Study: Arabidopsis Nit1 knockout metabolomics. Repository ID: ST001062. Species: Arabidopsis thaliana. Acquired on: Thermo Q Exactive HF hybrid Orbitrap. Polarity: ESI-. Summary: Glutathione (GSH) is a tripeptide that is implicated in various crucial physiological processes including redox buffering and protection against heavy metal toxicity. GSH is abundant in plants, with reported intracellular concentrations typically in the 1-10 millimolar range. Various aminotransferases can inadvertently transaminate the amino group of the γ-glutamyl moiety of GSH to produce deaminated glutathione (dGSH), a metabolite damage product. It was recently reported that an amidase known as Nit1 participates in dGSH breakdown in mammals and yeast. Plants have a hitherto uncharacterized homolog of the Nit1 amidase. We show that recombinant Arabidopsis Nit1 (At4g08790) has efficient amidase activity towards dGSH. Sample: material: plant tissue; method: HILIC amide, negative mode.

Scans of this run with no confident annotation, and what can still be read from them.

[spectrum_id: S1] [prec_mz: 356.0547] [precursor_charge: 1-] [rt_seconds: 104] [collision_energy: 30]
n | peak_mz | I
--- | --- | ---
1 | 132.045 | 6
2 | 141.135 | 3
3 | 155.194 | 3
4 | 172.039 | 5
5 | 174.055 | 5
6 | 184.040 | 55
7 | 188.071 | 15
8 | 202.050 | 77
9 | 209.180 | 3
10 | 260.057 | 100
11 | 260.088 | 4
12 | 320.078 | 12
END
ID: Ion formula probably C15H15ClNO7-. This ion alone may not settle the call.
Peak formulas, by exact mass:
- 132.045 C8H6NO-
- 172.039 C10H6NO2-
- 174.055 C10H8NO2-
- 184.040 C11H6NO2-
- 188.071 C11H10NO2-
- 202.050 C11H8NO3-

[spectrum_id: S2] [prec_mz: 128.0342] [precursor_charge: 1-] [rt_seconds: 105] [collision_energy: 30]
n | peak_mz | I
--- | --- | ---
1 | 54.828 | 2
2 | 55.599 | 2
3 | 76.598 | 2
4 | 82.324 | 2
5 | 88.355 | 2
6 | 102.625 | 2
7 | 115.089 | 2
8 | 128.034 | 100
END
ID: Ion formula probably C5H6NO3-. This scan alone may not settle the call.

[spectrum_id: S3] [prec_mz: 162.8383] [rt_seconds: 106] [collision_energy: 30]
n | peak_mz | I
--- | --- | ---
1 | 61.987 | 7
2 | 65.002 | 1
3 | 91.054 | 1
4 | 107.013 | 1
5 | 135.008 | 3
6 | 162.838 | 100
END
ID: Likely inorganic or metal-containing ion. This scan alone may not settle the call.

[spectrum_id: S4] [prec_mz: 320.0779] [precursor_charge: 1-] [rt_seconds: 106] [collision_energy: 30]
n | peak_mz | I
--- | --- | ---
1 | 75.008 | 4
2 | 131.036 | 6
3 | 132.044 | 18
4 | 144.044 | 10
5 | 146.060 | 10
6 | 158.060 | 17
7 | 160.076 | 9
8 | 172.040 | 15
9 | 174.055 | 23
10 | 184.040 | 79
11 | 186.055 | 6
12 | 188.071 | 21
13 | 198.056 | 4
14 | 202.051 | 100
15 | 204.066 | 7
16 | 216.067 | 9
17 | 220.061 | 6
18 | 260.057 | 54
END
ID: Ion formula probably C15H14NO7-.
Peak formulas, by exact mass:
- 132.044 C8H6NO-
- 144.044 C9H6NO-
- 146.060 C9H8NO-
- 158.060 C10H8NO-
- 160.076 C10H10NO-
- 172.040 C10H6NO2-
- 174.055 C10H8NO2-
- 184.040 C11H6NO2-
- 186.055 C11H8NO2-
- 188.071 C11H10NO2-
- 202.051 C11H8NO3-
- 204.066 C11H10NO3-
- 216.067 C12H10NO3-
- 220.061 C11H10NO4-

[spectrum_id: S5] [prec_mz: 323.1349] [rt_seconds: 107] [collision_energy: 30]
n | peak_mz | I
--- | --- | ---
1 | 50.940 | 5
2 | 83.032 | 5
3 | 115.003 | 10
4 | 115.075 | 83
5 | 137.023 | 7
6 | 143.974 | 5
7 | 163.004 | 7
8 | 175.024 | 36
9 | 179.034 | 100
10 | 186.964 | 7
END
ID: Ion formula probably C13H23O9-.
Peak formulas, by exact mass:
- 115.003 C4H3O4-
- 115.075 C6H11O2-
- 137.023 C7H5O3-
- 175.024 C6H7O6-

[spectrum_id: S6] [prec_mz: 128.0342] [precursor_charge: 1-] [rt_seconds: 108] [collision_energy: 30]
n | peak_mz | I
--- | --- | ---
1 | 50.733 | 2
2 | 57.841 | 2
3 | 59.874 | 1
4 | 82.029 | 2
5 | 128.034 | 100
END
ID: Composition C5H6NO3-; not identified further. This scan alone may not settle the call.

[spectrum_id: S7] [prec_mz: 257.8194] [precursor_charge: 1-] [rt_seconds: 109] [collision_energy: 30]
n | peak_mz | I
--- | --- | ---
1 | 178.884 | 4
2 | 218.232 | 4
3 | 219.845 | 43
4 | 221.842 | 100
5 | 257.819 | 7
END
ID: Likely inorganic or metal-containing ion.

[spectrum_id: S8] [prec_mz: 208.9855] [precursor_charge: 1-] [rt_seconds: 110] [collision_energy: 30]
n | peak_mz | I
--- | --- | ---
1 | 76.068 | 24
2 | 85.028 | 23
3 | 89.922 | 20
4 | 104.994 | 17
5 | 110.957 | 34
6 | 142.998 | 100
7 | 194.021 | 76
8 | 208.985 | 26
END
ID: Likely inorganic or metal-containing ion. This scan alone may not settle the call.
